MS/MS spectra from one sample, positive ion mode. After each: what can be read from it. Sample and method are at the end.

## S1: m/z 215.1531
[69.0449, 2]|[79.0540, 5] [C6H7+]|[81.0445, 16] [C4H5N2+]|[82.0522, 55]|[83.0580, 3]|[91.0539, 9] [C7H7+]|[93.0444, 3]|[93.0700, 3]|[95.0601, 29] [C5H7N2+]|[96.0671, 5]|[105.0695, 5] [C8H9+]|[106.0522, 8]|[107.0600, 52] [C6H7N2+]|[108.0677, 85]|[109.0732, 7]|[119.0600, 16] [C7H7N2+]|[119.0852, 2]|[120.0662, 3]|[121.0756, 36]|[122.0823, 9]|[123.0907, 2]|[132.0682, 4]|[133.0756, 13]|[134.0809, 2]|[135.0916, 5]|[145.0756, 4]|[147.0912, 7]|[148.0980, 4]|[149.1066, 2]|[159.0909, 3]|[161.1067, 8]|[163.1223, 3]|[175.1221, 2]|[201.1383, 4] [C13H17N2+]|[203.1539, 3]|[215.1534, 100]
Result: Likely formula C14H18N2 ([M+H]+, ion C14H19N2+). Estimated probability 0.73. Retention time: 404 s.

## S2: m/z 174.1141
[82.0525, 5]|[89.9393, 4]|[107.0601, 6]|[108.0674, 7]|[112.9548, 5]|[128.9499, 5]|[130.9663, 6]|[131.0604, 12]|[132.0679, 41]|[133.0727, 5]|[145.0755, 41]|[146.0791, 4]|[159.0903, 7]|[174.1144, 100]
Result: Low-mass fragments fit 107.0601 C6H7N2+. Retention time: 414 s.

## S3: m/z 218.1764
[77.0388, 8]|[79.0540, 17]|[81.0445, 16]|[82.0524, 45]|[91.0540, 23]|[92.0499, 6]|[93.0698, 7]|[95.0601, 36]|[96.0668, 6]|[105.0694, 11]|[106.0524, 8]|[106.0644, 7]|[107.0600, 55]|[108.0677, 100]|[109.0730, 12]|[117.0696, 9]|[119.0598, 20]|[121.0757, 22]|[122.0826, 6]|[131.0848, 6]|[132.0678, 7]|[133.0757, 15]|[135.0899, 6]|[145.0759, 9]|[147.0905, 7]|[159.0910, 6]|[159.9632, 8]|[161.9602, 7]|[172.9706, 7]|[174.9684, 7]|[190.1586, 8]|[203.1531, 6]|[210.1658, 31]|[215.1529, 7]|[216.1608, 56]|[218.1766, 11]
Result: Unknown. Retention time: 420 s.

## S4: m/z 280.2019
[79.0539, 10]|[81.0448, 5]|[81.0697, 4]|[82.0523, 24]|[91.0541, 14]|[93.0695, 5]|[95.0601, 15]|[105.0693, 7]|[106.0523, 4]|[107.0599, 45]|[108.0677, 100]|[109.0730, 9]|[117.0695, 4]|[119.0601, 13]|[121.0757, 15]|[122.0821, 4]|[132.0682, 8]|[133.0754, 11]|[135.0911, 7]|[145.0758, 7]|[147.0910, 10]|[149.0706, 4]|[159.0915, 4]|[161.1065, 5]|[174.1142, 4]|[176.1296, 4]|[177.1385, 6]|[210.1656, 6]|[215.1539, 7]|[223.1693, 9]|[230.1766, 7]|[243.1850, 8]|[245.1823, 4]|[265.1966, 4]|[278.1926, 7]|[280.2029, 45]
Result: Best ion formula, uncertain: C18H27NNa+. Another ion of the same compound would help confirm this. Much of the strong signal is not assigned to this ion. Retention time: 422 s.

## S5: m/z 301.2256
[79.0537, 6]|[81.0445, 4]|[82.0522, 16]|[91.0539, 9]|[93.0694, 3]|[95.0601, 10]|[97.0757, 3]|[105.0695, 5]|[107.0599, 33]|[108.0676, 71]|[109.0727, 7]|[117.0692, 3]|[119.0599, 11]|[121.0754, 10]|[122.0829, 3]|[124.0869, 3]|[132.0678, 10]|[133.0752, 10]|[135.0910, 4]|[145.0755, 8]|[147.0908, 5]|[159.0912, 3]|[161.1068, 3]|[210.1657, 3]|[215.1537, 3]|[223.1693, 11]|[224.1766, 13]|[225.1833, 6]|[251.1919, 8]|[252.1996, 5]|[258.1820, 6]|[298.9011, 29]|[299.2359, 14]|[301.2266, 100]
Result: Low-mass fragments fit 119.0599 C7H7N2+, 107.0599 C6H7N2+, 105.0695 C8H9+, 95.0601 C5H7N2+, 91.0539 C7H7+, 81.0445 C4H5N2+, 79.0537 C6H7+. Retention time: 428 s.

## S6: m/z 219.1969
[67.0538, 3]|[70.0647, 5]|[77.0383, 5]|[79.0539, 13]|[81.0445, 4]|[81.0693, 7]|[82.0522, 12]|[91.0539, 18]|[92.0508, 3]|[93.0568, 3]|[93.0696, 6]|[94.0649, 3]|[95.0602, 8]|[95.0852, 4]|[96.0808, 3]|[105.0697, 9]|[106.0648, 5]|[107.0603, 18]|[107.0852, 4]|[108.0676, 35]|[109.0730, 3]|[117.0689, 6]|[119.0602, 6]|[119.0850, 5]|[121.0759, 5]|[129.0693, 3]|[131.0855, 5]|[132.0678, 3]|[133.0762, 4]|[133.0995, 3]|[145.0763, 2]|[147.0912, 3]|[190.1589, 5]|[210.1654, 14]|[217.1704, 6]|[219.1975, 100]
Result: Unassigned. Retention time: 431 s.

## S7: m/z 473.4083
[70.0649, 2] [C4H8N+]|[79.0539, 4] [C6H7+]|[81.0696, 3] [C6H9+]|[82.0523, 4]|[91.0540, 7] [C7H7+]|[93.0695, 5] [C7H9+]|[95.0601, 3] [C5H7N2+]|[95.0854, 3] [C7H11+]|[96.0804, 2] [C6H10N+]|[105.0696, 6] [C8H9+]|[107.0602, 7] [C6H7N2+]|[107.0851, 3] [C8H11+]|[108.0676, 21]|[109.0733, 2]|[117.0695, 3] [C9H9+]|[119.0598, 3] [C7H7N2+]|[119.0853, 4] [C9H11+]|[121.0756, 3]|[121.1003, 2] [C9H13+]|[129.0700, 2] [C10H9+]|[131.0851, 4] [C10H11+]|[133.0753, 2]|[133.1010, 2] [C10H13+]|[135.0913, 2]|[143.0854, 2] [C11H11+]|[145.0759, 2]|[145.1012, 2] [C11H13+]|[147.0913, 2]|[157.1000, 2] [C12H13+]|[161.1067, 2]|[174.1134, 2]|[347.2232, 2]|[438.3721, 3] [C30H48NO+]|[455.3995, 5] [C30H51N2O+]|[471.3478, 9]|[473.4095, 100] [C30H53N2O2+ precursor]
Result: Likely formula C30H52N2O2 ([M+H]+, ion C30H53N2O2+). Estimated probability 0.72. Retention time: 432 s.
Candidates for C30H52N2O2 [M+H]+, with the chance of each: Leucettamol A, CC(N)C(O)CC=CCC=CCC=CCC=CCC=CCC=CCCCCCCC(O)C(C)N: 0.35 | other: 0.65

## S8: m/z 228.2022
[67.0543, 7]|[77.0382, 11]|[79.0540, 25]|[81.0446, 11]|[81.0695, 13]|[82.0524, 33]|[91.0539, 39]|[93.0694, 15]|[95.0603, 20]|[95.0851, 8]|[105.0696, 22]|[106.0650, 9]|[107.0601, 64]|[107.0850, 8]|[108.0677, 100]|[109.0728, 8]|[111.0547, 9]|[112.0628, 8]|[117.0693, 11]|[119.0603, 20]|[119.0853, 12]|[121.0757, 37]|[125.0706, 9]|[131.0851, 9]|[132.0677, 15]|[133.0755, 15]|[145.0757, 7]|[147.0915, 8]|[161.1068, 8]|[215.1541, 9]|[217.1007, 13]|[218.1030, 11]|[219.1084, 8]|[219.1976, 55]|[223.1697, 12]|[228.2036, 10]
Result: No confident match or formula. Retention time: 433 s.

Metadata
Sample origin: Spongionella (sponge)
Method: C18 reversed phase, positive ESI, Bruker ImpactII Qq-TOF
Extract: dichloromethane-methanol (1:1)
Material: frozen sponge tissue
Setting: Solomon Islands
Study: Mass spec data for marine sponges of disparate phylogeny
